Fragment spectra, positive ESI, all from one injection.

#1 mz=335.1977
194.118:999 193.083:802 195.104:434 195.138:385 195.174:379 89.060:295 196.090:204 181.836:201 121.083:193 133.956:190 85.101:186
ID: By mass alone: 89.060 C4H9O2+, 85.101 C6H13+. Possible markers: 89.060 (polyethylene glycol unit). Formula: undetermined. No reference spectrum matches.

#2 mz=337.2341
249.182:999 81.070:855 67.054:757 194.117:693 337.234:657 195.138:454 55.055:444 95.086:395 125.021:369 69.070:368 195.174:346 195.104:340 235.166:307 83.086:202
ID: Ion formula probably C18H34NaO4+. The call may need more than this one scan.
Peak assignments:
- m/z 55.055 C4H7+
- m/z 67.054 C5H7+
- m/z 69.070 C5H9+
- m/z 81.070 C6H9+
- m/z 83.086 C6H11+
- m/z 95.086 C7H11+
- m/z 125.021 C4H6NaO3+
- m/z 195.138 C12H19O2+ (C6H15NaO2 lost)
- m/z 195.174 C13H23O+ (C5H11NaO3 lost)
- m/z 235.166 C13H24NaO2+ (C5H10O2 lost)
- m/z 249.182 C14H26NaO2+ (C4H8O2 lost)
- m/z 337.234 precursor

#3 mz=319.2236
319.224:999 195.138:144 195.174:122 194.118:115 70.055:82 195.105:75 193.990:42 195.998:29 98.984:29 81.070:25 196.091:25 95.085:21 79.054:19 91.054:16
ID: By mass alone: 95.085 C7H11+, 91.054 C7H7+, 81.070 C6H9+, 79.054 C6H7+. Formula: undetermined. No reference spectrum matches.
